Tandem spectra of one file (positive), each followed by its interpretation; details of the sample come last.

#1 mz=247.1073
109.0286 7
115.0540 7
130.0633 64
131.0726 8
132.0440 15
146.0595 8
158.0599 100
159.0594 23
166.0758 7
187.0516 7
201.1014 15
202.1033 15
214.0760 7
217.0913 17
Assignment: Ion C13H15N2O3+, likely [M+H]+ of C13H14N2O3; structure open. RT = 0.9 min.
Peak assignments: 109.0286 C6H5O2+; 115.0540 C9H7+; 132.0440 C8H6NO+; 146.0595 C9H8NO+; 158.0599 C10H8NO+ (loss of C3H7NO2); 201.1014 C12H13N2O+ (loss of CH2O2)
Ranked candidates for C13H14N2O3 [M+H]+: 2-[(1-methylindole-6-carbonyl)amino]propanoic acid, CC(NC(=O)c1ccc2ccn(C)c2c1)C(=O)O, p=0.15; something else, p=0.85

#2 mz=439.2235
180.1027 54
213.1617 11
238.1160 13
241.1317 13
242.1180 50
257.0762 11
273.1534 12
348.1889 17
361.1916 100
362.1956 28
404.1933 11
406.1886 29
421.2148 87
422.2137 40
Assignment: Unassigned. RT = 2.7 min

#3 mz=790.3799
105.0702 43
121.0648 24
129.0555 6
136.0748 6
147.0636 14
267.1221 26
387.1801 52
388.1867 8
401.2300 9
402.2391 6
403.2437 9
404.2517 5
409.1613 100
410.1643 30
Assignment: Ion formula probably C44H56NO12+. Another ion of the same compound would help confirm this. RT = 5.3 min.
Peak assignments: 105.0702 C8H9+; 121.0648 C8H9O+; 136.0748 C8H10NO+; 267.1221 C14H19O5+; 387.1801 C22H27O6+; 401.2300 C24H33O5+

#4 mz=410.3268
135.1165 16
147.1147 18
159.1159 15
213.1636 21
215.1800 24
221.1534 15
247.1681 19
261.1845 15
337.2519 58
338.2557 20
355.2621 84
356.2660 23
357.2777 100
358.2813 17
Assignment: Deoxycholic acid, CC(CCC(=O)O)C1CCC2C3CCC4CC(O)CCC4(C)C3CC(O)C12C or a close isomer (C24H40O4, [M+NH4]+). RT = 6.0 min

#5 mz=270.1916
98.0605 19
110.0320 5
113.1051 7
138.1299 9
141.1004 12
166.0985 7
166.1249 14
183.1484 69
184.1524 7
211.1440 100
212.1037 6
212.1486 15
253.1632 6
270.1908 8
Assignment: Ion C12H24N5O2+, likely [M+H]+ of C12H23N5O2; structure open. This scan alone may not settle the call. RT = 0.8 min.
Peak assignments: 98.0605 C5H8NO+; 183.1484 C10H19N2O+ (loss of C2H5N3O); 211.1440 C11H19N2O2+ (loss of CH5N3); 270.1908 precursor
Ranked candidates for C12H23N5O2 [M+H]+: cyclo(L-Leu-Arg), CC(C)CC1NC(=O)C(CCCNC(=N)N)NC1=O, p=0.25; CCC(C)C1NC(=O)C(CCCNC(=N)N)NC1=O (in silico), p=0.03; something else, p=0.72

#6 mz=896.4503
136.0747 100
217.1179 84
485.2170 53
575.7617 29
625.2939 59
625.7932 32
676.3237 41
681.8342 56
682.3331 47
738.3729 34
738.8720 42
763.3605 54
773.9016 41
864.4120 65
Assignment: No confident match or formula. RT = 4.9 min

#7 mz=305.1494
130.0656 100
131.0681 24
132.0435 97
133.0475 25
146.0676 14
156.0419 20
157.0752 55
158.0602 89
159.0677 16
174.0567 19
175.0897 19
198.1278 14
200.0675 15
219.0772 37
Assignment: Ion C16H21N2O4+, likely [M+H]+ of C16H20N2O4; structure open. RT = 4.0 min.
Peak assignments: 130.0656 C9H8N+; 132.0435 C8H6NO+; 156.0419 C7H8O4+•; 157.0752 C10H9N2+; 158.0602 C10H8NO+; 159.0677 C10H9NO+•; 198.1278 C14H16N+

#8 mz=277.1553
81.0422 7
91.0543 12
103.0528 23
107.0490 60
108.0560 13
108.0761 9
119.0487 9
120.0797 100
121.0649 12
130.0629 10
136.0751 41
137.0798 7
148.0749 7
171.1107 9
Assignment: Tentatively Cyclo(Tyr-Leu), CC(C)CC1NC(=O)C(Cc2ccc(O)cc2)NC1=O or a related isomer (C15H20N2O3, [M+H]+). Likely class: Carboxylic acids and derivatives. RT = 2.6 min.
Peak assignments: 91.0543 C7H7+; 107.0490 C7H7O+; 108.0560 C7H8O+•; 119.0487 C8H7O+; 120.0797 C8H10N+; 121.0649 C8H9O+; 136.0751 C8H10NO+; 148.0749 C9H10NO+
Ranked candidates for C15H20N2O3 [M+H]+: Cyclo(Tyr-Leu), CC(C)CC1NC(=O)C(Cc2ccc(O)cc2)NC1=O, p=0.46; CCC(C)C1NC(=O)C(Cc2ccc(O)cc2)NC1=O, p=0.09; something else, p=0.45

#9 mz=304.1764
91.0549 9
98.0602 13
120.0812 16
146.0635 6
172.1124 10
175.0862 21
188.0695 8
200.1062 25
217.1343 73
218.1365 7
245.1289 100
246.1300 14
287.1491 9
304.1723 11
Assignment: Ion formula C15H22N5O2+; adduct and structure open. RT = 0.8 min

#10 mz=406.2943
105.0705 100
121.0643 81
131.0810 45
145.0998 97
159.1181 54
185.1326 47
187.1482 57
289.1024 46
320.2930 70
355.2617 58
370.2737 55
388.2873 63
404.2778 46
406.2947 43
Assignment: Ion formula C24H40NO4+; adduct and structure open. RT = 5.5 min

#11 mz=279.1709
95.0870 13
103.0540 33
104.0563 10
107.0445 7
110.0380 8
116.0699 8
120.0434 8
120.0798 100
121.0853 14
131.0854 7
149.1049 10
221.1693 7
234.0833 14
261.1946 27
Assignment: Ion C15H23N2O3+, likely [M+H]+ of C15H22N2O3; structure open. This scan alone may not settle the call. RT = 3.6 min.
Peak assignments: 103.0540 C8H7+; 107.0445 C2H7N2O3+; 116.0699 C5H10NO2+; 120.0434 C7H6NO+; 120.0798 C8H10N+; 131.0854 C10H11+

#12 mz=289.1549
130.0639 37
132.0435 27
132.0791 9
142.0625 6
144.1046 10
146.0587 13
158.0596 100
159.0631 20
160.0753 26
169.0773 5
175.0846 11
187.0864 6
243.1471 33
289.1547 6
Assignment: Ion C16H21N2O3+, likely [M+H]+ of C16H20N2O3; structure open. This scan alone may not settle the call. RT = 3.3 min.
Peak assignments: 130.0639 C9H8N+; 132.0435 C8H6NO+; 146.0587 C9H8NO+; 158.0596 C10H8NO+; 160.0753 C10H10NO+; 187.0864 C11H11N2O+; 289.1547 precursor

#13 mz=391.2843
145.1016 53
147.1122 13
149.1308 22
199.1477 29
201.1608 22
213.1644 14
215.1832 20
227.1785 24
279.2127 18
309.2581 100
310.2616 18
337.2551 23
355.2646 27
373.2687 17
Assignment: Ion formula C24H39O4+; adduct and structure open. This scan alone may not settle the call. RT = 5.7 min

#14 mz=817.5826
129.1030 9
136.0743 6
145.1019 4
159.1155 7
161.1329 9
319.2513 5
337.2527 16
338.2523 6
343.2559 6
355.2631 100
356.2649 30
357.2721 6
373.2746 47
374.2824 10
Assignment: Ion formula C48H81O10+; adduct and structure open. This scan alone may not settle the call. RT = 4.9 min.
Peak assignments: 159.1155 C12H15+; 161.1329 C12H17+; 337.2527 C24H33O+; 355.2631 C24H35O2+

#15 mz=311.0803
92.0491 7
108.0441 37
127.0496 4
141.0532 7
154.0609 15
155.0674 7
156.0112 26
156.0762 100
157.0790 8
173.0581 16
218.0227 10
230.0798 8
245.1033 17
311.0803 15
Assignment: [M+H]+ of C12H14N4O4S, probably Sulfadimethoxine, COc1cc(NS(=O)(=O)c2ccc(N)cc2)nc(OC)n1. Likely class: Benzene and substituted derivatives. RT = 3.8 min.
Peak assignments: 92.0491 C6H6N+ from *c1ccc(N)cc1; 108.0441 C6H6NO+; 127.0496 C5H7N2O2+; 154.0609 C6H8N3O2+ from *Nc1cc(OC)nc(OC)n1; 156.0112 C6H6NO2S+ from *S(=O)(=O)c1ccc(N)cc1; 156.0762 C6H10N3O2+ from *Nc1cc(OC)nc(OC)n1; 173.0581 C9H7N3O+•; 218.0227 C6H8N3O4S+ from *S(=O)(=O)Nc1cc(OC)nc(OC)n1; 245.1033 C12H13N4O2+ (loss of H2O2S); 311.0803 precursor
Ranked candidates for C12H14N4O4S [M+H]+: Sulfadimethoxine, COc1cc(NS(=O)(=O)c2ccc(N)cc2)nc(OC)n1, p=0.78; sulphamoprine, COc1cc(OC)nc(NS(=O)(=O)c2ccc(N)cc2)n1, p=0.09; Sulfadoxine, COc1ncnc(NS(=O)(=O)c2ccc(N)cc2)c1OC, p=0.05; something else, p=0.08

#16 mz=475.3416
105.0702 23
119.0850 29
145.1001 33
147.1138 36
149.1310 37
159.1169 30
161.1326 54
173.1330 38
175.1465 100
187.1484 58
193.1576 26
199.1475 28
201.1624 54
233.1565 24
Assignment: Ion C29H47O5+, likely [M+H]+ of C29H46O5; structure open. Likely class: Prenol lipids. RT = 5.7 min.
Peak assignments: 105.0702 C8H9+; 119.0850 C9H11+; 145.1001 C11H13+; 159.1169 C12H15+; 161.1326 C12H17+; 187.1484 C14H19+; 193.1576 C13H21O+; 199.1475 C15H19+; 201.1624 C15H21+

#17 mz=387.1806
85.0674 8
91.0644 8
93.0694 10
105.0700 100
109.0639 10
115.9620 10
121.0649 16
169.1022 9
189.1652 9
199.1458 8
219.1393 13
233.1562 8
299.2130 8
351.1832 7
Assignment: Tentatively Cc1ccc(C2OC3COC(c4ccc(C)cc4)OC3C(C(O)CO)O2)cc1 (C22H26O6, [M+H]+). RT = 5.2 min.
Peak assignments: 93.0694 C7H9+; 105.0700 C8H9+; 109.0639 C7H9O+; 121.0649 C8H9O+
Ranked candidates for C22H26O6 [M+H]+: Cc1ccc(C2OC3COC(c4ccc(C)cc4)OC3C(C(O)CO)O2)cc1, p=0.54; something else, p=0.46

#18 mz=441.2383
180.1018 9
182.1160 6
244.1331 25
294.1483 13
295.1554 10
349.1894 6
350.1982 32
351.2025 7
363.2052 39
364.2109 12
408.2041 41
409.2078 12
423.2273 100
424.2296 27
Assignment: Ion C25H33N2O5+, likely [M+H]+ of C25H32N2O5; structure open. RT = 3.2 min.
Peak assignments: 180.1018 C10H14NO2+; 244.1331 C15H18NO2+; 294.1483 C19H20NO2+; 295.1554 C19H21NO2+•; 349.1894 C22H25N2O2+ (loss of C3H8O3); 350.1982 C22H26N2O2+•; 363.2052 C23H27N2O2+ (loss of C2H6O3); 408.2041 C24H28N2O4+•; 423.2273 C25H31N2O4+ (loss of H2O)
Ranked candidates for C25H32N2O5 [M+H]+: Ifetroban, CCCCCNC(=O)c1coc(C2C3CCC(O3)C2Cc2ccccc2CCC(=O)O)n1, p=0.16; COc1ccc2c3c1OCC(C)N3C1CC(O)C3(CCOC(C)=O)C=CCN4CCC21C43, p=0.05; something else, p=0.79

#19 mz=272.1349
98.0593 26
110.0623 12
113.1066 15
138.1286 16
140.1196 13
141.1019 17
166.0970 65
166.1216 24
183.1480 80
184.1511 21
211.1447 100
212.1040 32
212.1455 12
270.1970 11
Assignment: By mass alone: 166.0970 C8H12N3O+, 141.1019 C7H13N2O+, 113.1066 C6H13N2+. RT = 0.7 min

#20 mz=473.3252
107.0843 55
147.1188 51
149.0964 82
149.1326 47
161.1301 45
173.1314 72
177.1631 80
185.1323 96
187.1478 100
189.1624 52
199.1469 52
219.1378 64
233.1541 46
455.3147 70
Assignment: Ion C29H45O5+, likely [M+H]+ of C29H44O5; structure open. RT = 5.6 min.
Peak assignments: 107.0843 C8H11+; 149.0964 C10H13O+; 149.1326 C11H17+; 173.1314 C13H17+; 177.1631 C13H21+; 185.1323 C14H17+; 187.1478 C14H19+; 189.1624 C14H21+; 199.1469 C15H19+; 219.1378 C14H19O2+; 455.3147 C29H43O4+ (loss of H2O)

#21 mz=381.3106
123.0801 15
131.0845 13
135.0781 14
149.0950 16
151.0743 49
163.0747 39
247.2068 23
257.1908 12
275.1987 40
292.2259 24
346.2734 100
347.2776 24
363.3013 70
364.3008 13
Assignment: Ion formula probably C22H41N2O3+. RT = 5.1 min.
Peak assignments: 123.0801 C8H11O+; 131.0845 C10H11+; 149.0950 C10H13O+; 151.0743 C9H11O2+; 163.0747 C10H11O2+; 292.2259 C18H30NO2+ (loss of C4H11NO); 346.2734 C22H36NO2+ (loss of H2O + NH3)

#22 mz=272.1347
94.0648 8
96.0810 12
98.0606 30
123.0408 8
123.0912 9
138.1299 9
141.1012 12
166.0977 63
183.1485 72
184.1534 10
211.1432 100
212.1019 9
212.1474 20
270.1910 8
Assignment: By mass alone: 123.0912 C7H11N2+, 94.0648 C6H8N+. RT = 0.7 min

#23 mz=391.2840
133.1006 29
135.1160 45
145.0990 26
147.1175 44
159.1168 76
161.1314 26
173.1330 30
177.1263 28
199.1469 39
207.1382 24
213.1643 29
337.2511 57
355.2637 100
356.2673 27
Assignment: Ion C24H39O4+, likely [M+H]+ of C24H38O4; structure open. Likely class: Steroids and steroid derivatives. RT = 4.8 min.
Peak assignments: 133.1006 C10H13+; 135.1160 C10H15+; 159.1168 C12H15+; 161.1314 C12H17+; 177.1263 C12H17O+; 199.1469 C15H19+; 207.1382 C13H19O2+; 337.2511 C24H33O+ (loss of 3 H2O)
Ranked candidates: CC(CCC(=O)O)C1CCC2C3CC(=O)C4CC(O)CCC4(C)C3CCC12C as [M+H]+, p=0.16; 3beta,7beta-Dihydroxychol-5-en-24-oic Acid, CC(CCC(=O)O)C1CCC2C3C(O)C=C4CC(O)CCC4(C)C3CCC12C as [M+H]+, p=0.06; Muricholic acid, CC(CCC(=O)O)C1CCC2C3C(O)C(O)C4CC(O)CCC4(C)C3CCC12C as [M+H-H2O]+, p=0.04; 12alpha-hydroxy-3-oxo-5beta-cholan-24-oate, CC(CCC(=O)O)C1CCC2C3CCC4CC(=O)CCC4(C)C3CC(O)C12C as [M+H]+, p=0.04; something else, p=0.70

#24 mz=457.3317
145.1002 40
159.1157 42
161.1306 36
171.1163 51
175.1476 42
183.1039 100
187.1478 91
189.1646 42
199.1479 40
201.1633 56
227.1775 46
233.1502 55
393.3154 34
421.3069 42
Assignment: Ion formula C29H45O4+; adduct and structure open. RT = 5.3 min

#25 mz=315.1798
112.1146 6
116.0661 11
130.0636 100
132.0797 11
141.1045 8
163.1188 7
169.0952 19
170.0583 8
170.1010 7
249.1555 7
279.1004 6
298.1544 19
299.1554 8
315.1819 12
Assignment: Ion formula probably C17H23N4O2+. This scan alone may not settle the call. Much of the strong signal is not assigned to this ion. RT = 0.7 min

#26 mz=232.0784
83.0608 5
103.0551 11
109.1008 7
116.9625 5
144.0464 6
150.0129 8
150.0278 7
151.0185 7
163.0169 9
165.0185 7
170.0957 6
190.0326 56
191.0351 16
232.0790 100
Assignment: Ion formula probably C13H14NOS+. RT = 1.8 min

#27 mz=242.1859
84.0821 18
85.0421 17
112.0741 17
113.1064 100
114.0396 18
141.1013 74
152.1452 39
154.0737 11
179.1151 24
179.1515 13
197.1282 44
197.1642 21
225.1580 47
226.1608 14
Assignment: Ion C12H24N3O2+, likely [M+H]+ of C12H23N3O2; structure open. RT = 0.6 min.
Peak assignments: 113.1064 C6H13N2+; 141.1013 C7H13N2O+; 154.0737 C7H10N2O2+•; 197.1282 C10H17N2O2+ (loss of C2H7N); 197.1642 C11H21N2O+ (loss of CH3NO)

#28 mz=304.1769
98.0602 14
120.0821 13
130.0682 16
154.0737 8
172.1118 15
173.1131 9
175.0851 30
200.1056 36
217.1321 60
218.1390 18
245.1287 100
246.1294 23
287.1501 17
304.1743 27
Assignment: [M+H]+ of C15H21N5O2; probably N=C(N)NCCCC1NC(=O)C(Cc2ccccc2)NC1=O or a near isomer. Likely class: Carboxylic acids and derivatives. RT = 0.7 min.
Peak assignments: 98.0602 C5H8NO+; 172.1118 C12H14N+; 200.1056 C13H14NO+; 217.1321 C13H17N2O+ (loss of C2H5N3O); 218.1390 C11H16N5+ (loss of C4H6O2); 245.1287 C14H17N2O2+ (loss of CH5N3); 287.1501 C15H19N4O2+ (loss of NH3); 304.1743 precursor
Ranked candidates for C15H21N5O2 [M+H]+: N=C(N)NCCCC1NC(=O)C(Cc2ccccc2)NC1=O, p=0.76; something else, p=0.24

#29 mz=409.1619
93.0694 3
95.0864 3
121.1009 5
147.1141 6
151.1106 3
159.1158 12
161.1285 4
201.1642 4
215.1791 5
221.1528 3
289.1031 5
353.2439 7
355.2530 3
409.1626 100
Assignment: Ion formula probably C22H26NaO6+. RT = 5.2 min

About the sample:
Organism: Mus musculus
Acquired on: impact
Method: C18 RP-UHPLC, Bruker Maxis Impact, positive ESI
Material: caecum tissue
Extract: methanol-water (1:1)
Health: healthy
Dataset: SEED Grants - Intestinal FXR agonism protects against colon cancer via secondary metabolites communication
